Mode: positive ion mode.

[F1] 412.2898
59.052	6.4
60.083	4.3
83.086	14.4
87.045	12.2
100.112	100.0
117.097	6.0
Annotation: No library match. Tentative formulas, best first: C19H42NO8+ (71% of fragment height); C23H42NO3S+ (71% of fragment height). Low-mass fragments fit 100.112 C6H14N+, 87.045 C4H7O2+, 83.086 C6H11+. Retention time: 724 s.

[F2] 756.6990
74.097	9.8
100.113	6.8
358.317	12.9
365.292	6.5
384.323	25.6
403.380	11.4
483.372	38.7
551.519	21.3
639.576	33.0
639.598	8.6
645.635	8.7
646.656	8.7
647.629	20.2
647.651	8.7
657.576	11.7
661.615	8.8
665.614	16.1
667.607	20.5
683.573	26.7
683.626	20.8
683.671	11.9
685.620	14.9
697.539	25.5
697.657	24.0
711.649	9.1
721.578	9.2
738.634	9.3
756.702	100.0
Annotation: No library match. No confident formula. Low-mass fragments fit 100.113 C6H14N+, 74.097 C4H12N+. Retention time: 724 s.

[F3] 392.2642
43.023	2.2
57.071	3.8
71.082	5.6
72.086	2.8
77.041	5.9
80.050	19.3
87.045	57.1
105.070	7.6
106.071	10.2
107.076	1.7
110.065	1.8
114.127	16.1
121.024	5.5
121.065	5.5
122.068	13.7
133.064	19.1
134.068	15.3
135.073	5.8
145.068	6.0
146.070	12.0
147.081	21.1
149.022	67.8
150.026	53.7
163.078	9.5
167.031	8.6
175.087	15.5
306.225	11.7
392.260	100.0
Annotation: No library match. No confident formula. Low-mass fragments fit 105.070 C8H9+, 87.045 C4H7O2+, 80.050 C5H6N+, 57.071 C4H9+. Retention time: 724 s.

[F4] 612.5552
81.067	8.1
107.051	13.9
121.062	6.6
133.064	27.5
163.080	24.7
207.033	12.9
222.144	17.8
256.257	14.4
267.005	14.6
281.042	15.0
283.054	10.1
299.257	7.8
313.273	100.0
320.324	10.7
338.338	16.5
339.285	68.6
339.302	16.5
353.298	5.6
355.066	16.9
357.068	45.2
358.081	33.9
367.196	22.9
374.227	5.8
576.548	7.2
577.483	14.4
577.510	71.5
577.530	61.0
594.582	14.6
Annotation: Best ion formula, uncertain: C37H74NO5+. Retention time: 725 s.

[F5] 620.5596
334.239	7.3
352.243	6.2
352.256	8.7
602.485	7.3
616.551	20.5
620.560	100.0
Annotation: The ion is C37H75NNaO4+. This ion alone may not settle the call. Retention time: 725 s.

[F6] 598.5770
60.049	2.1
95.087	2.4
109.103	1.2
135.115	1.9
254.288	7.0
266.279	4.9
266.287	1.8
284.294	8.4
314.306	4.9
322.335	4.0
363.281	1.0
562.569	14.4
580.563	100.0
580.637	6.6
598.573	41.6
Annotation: Ion C37H76NO4+, likely [M+H]+ of C37H75NO4; structure open. A better scan would help confirm this. Estimated probability 0.83. Retention time: 725 s.
Assigned peaks: m/z 284.294 C18H38NO+ | m/z 314.306 C19H40NO2+ | m/z 580.563 C37H74NO3+ | m/z 598.573 C37H76NO4+ precursor

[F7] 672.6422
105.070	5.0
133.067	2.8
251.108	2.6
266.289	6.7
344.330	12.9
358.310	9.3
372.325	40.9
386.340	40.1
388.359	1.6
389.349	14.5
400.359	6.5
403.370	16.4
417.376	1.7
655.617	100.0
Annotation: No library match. Tentative formulas, best first: C43H82N3O2+ (84% of fragment height). Under C43H82N3O2+: fragments: 655.617 C43H79N2O2+, 403.370 C26H47N2O+, 400.359 C27H46NO+, 386.340 C26H44NO+, 372.325 C25H42NO+, 358.310 C24H40NO+, 105.070 C8H9+. Neutral losses: NH3 to 655.617. Retention time: 725 s.

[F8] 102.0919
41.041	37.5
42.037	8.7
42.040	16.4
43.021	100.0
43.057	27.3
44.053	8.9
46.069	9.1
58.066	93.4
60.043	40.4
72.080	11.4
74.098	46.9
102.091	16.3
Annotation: The ion is C5H12NO+. Retention time: 726 s.

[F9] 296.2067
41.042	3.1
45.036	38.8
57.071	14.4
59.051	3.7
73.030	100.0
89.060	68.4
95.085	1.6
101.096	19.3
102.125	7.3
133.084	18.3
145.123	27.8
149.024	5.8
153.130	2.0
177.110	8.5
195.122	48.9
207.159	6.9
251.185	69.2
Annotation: Ion C13H30NO6+, likely [M+NH4]+ of C13H26O6; structure open. Estimated probability 0.92. Retention time: 727 s.
Assigned peaks: m/z 57.071 C4H9+ | m/z 89.060 C4H9O2+ | m/z 101.096 C6H13O+ | m/z 145.123 C8H17O2+ | m/z 195.122 C8H19O5+ | m/z 207.159 C10H23O4+ | m/z 251.185 C12H27O5+
Possible structures for C13H26O6 [M+NH4]+ (probability): CCCCOCCOCCOCCOCCOC=O (in silico) 0.22 | not listed 0.78

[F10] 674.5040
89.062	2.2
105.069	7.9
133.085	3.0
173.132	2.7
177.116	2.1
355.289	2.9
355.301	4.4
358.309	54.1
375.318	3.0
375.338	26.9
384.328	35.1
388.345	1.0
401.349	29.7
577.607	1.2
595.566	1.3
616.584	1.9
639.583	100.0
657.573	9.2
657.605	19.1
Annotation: Best ion formula, uncertain: C33H72NO12+. The call may need more than this one scan. Retention time: 727 s.

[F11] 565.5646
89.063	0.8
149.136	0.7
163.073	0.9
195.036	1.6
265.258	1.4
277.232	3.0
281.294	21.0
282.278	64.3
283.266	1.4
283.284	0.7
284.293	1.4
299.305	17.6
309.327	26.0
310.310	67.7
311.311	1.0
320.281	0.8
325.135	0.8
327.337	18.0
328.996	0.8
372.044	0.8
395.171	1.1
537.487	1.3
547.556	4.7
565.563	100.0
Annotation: Likely N-[2-(hexadecanoylamino)ethyl]octadecanamide, CCCCCCCCCCCCCCCCCC(=O)NCCNC(=O)CCCCCCCCCCCCCCC or a close isomer (C36H72N2O2, [M+H]+). Class: Fatty Acyls. Estimated probability 0.73. Retention time: 728 s.
Assigned peaks: m/z 281.294 C18H37N2+ | m/z 282.278 C18H36NO+ | m/z 299.305 C18H39N2O+ | m/z 309.327 C20H41N2+ | m/z 310.310 C20H40NO+ | m/z 327.337 C20H43N2O+ | m/z 547.556 C36H71N2O+ | m/z 565.563 C36H73N2O2+ precursor
Possible structures for C36H72N2O2 [M+H]+ (probability): N-[2-(hexadecanoylamino)ethyl]octadecanamide, CCCCCCCCCCCCCCCCCC(=O)NCCNC(=O)CCCCCCCCCCCCCCC 0.73 | not listed 0.27

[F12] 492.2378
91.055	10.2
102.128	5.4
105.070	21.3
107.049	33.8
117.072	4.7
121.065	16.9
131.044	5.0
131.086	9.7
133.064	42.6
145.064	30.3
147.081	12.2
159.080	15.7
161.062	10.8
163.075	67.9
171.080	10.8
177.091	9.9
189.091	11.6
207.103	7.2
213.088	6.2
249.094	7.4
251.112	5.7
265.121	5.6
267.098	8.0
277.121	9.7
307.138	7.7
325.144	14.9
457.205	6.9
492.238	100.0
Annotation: Ion C29H34NO6+, likely [M+NH4]+ of C29H30O6; structure open. Estimated probability 0.94. Retention time: 730 s.
Assigned peaks: m/z 91.055 C7H7+ | m/z 105.070 C8H9+ | m/z 107.049 C7H7O+ | m/z 121.065 C8H9O+ | m/z 131.086 C10H11+ | m/z 133.064 C9H9O+ | m/z 145.064 C10H9O+ | m/z 147.081 C10H11O+ | m/z 159.080 C11H11O+ | m/z 163.075 C10H11O2+ | m/z 171.080 C12H11O+ | m/z 177.091 C11H13O2+ | m/z 189.091 C12H13O2+ | m/z 207.103 C12H15O3+ | m/z 265.121 C18H17O2+ | m/z 277.121 C19H17O2+ | m/z 325.144 C20H21O4+ | m/z 492.238 C29H34NO6+ precursor
Possible structures for C29H30O6 [M+NH4]+ (probability): c1ccc(OCC2CO2)c(Cc2cccc(Cc3ccccc3OCC3CO3)c2OCC2CO2)c1 0.09 | CC(c1ccc(OCC2CO2)cc1)(c1ccc(OCC2CO2)cc1)c1ccc(OCC2CO2)cc1 0.06 | c1cc(OCC2CO2)ccc1Cc1ccc(Cc2ccc(OCC3CO3)cc2)c(OCC2CO2)c1 0.04 | not listed 0.81

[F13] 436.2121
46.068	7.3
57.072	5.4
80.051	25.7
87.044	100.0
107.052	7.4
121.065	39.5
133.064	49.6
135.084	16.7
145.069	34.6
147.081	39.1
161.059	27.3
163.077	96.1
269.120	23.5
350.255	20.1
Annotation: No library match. No confident formula. Low-mass fragments fit 121.065 C8H9O+, 87.044 C4H7O2+, 80.051 C5H6N+. Retention time: 730 s.

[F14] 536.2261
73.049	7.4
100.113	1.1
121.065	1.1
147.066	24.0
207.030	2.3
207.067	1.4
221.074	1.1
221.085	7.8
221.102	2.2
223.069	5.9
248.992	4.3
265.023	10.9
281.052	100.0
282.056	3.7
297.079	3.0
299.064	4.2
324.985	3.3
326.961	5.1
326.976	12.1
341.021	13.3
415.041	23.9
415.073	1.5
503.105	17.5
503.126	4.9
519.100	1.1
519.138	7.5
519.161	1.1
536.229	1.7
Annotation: Reads as siloxane background ion. Estimated probability 0.95. Retention time: 730 s.

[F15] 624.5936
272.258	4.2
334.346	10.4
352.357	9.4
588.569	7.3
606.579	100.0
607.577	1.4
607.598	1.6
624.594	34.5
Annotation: Tentatively the lipid Cer 39:1;O3 (C39H77NO4, [M+H]+). Estimated probability 0.54. Retention time: 733 s.
Assigned peaks: m/z 272.258 C16H34NO2+ | m/z 334.346 C23H44N+ | m/z 352.357 C23H46NO+ | m/z 588.569 C39H74NO2+ | m/z 606.579 C39H76NO3+ | m/z 624.594 C39H78NO4+ precursor

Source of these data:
Source given for the study: unidentified soil organisms
MS platform: TripleTOF 5600
Method: positive mode, TripleTOF 5600
Material: soil
Project: Nitrogen deposition soil samples
